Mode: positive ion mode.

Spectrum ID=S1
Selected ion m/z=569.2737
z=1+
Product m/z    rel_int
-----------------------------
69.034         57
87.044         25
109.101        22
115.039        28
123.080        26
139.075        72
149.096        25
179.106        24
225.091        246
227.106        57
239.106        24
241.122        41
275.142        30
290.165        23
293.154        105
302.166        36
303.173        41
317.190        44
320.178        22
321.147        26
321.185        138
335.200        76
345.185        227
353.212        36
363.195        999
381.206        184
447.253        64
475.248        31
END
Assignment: Best ion formula, uncertain: C32H41O9+. (p = 0.84). RT = 5.6 min.
Peak formulas, by exact mass: m/z 69.034 C4H5O+; m/z 139.075 C8H11O2+; m/z 225.091 C15H13O2+; m/z 227.106 C15H15O2+; m/z 241.122 C16H17O2+; m/z 293.154 C20H21O2+; m/z 303.173 C22H23O+; m/z 317.190 C23H25O+; m/z 321.185 C22H25O2+; m/z 335.200 C23H27O2+; m/z 345.185 C24H25O2+; m/z 363.195 C24H27O3+; m/z 381.206 C24H29O4+; m/z 447.253 C29H35O4+

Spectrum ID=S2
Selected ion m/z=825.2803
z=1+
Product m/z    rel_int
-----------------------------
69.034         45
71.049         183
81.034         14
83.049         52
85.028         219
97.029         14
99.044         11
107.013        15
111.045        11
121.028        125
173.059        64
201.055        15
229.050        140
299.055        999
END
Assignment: Tentatively CC(C)=CCc1c(OC2OC(CO)C(O)C(O)C2O)cc(O)c2c(=O)c(OC3OC(C)C(OC4OC(CO)C(O)C(O)C4O)C(O)C3O)c(-c3ccc(O)cc3)oc12 or a related isomer (C38H48O20, [M+H]+). Likely class: Flavonoids. (p = 0.51). RT = 3.0 min.
Peak formulas, by exact mass: m/z 69.034 C4H5O+; m/z 71.049 C4H7O+; m/z 83.049 C5H7O+; m/z 85.028 C4H5O2+; m/z 121.028 C7H5O2+; m/z 173.059 C11H9O2+; m/z 229.050 C13H9O4+; m/z 299.055 C16H11O6+

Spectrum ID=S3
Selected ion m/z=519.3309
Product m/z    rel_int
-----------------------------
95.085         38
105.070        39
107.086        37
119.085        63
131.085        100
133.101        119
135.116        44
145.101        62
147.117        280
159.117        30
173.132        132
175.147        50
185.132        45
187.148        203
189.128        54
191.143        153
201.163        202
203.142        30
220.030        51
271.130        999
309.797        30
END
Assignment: Best ion formula, uncertain: C30H47O7+. (p = 0.63). RT = 5.2 min.
Peak formulas, by exact mass: m/z 119.085 C9H11+; m/z 131.085 C10H11+; m/z 133.101 C10H13+; m/z 135.116 C10H15+; m/z 145.101 C11H13+; m/z 147.117 C11H15+; m/z 173.132 C13H17+; m/z 175.147 C13H19+; m/z 185.132 C14H17+; m/z 187.148 C14H19+; m/z 189.128 C13H17O+; m/z 191.143 C13H19O+; m/z 201.163 C15H21+

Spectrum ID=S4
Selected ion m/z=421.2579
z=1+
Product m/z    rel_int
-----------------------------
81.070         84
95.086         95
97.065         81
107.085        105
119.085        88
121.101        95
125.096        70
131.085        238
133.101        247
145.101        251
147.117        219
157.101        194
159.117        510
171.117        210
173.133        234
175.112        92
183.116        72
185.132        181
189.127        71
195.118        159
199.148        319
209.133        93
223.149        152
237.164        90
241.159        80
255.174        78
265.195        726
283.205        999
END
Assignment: C24H37O6+; most likely C24H36O6 as [M+H]+. No structure assigned. (p = 0.83). RT = 5.5 min.
Peak formulas, by exact mass: m/z 81.070 C6H9+; m/z 95.086 C7H11+; m/z 97.065 C6H9O+; m/z 107.085 C8H11+; m/z 119.085 C9H11+; m/z 121.101 C9H13+; m/z 125.096 C8H13O+; m/z 131.085 C10H11+; m/z 133.101 C10H13+; m/z 145.101 C11H13+; m/z 147.117 C11H15+; m/z 157.101 C12H13+; m/z 159.117 C12H15+; m/z 171.117 C13H15+; m/z 173.133 C13H17+; m/z 175.112 C12H15O+; m/z 183.116 C14H15+; m/z 185.132 C14H17+; m/z 189.127 C13H17O+; m/z 195.118 C15H15+; m/z 199.148 C15H19+; m/z 223.149 C17H19+; m/z 241.159 C17H21O+; m/z 255.174 C18H23O+; m/z 283.205 C20H27O+

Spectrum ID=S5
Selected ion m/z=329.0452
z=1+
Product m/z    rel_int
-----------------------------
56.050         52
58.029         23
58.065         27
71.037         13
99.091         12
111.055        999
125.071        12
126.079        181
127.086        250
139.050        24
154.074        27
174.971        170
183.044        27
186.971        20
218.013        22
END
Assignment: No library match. Ranked ion formulas (unconfirmed): C14H15Cl2N2O3+ (score 0.60, explains 100%). Top candidate: [M+H]+ of C14H14Cl2N2O3. Assuming C14H15Cl2N2O3+: assigned ions: 174.971 C7H5Cl2O+, 127.086 C6H11N2O+, 111.055 C5H7N2O+, 56.050 C3H6N+. RT = 2.1 min

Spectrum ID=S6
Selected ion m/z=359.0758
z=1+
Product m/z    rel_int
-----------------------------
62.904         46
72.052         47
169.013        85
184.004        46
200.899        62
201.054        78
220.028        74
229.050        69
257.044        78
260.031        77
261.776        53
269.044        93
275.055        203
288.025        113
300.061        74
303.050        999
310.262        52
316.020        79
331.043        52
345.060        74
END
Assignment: C18H15O8+; most likely C18H14O8 as [M+H]+. No structure assigned. (p = 0.81). RT = 6.4 min.
Peak formulas, by exact mass: m/z 169.013 C7H5O5+; m/z 201.054 C12H9O3+; m/z 257.044 C14H9O5+; m/z 269.044 C15H9O5+; m/z 275.055 C14H11O6+; m/z 303.050 C15H11O7+; m/z 345.060 C17H13O8+

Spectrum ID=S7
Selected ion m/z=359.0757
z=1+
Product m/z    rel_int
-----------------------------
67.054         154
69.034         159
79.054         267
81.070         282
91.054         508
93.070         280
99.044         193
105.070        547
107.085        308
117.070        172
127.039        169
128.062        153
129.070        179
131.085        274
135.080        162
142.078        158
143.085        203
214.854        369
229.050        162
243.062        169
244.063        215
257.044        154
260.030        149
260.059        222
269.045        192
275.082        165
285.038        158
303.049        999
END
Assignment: C18H15O8+; most likely C18H14O8 as [M+H]+. No structure assigned. (p = 0.77). RT = 5.9 min.
Peak formulas, by exact mass: m/z 67.054 C5H7+; m/z 69.034 C4H5O+; m/z 79.054 C6H7+; m/z 81.070 C6H9+; m/z 91.054 C7H7+; m/z 93.070 C7H9+; m/z 99.044 C5H7O2+; m/z 105.070 C8H9+; m/z 117.070 C9H9+; m/z 127.039 C6H7O3+; m/z 128.062 C10H8+•; m/z 129.070 C10H9+; m/z 131.085 C10H11+; m/z 142.078 C11H10+•; m/z 143.085 C11H11+; m/z 229.050 C13H9O4+; m/z 257.044 C14H9O5+; m/z 269.045 C15H9O5+; m/z 285.038 C15H9O6+; m/z 303.049 C15H11O7+

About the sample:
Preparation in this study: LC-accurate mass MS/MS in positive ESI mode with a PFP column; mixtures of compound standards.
Sample metadata: run type: standard; material: mixture of reference compounds (metabolites and exposome chemicals); method: positive ESI, PFP column
Dataset: 2022 CASMI Contest - Raw Data
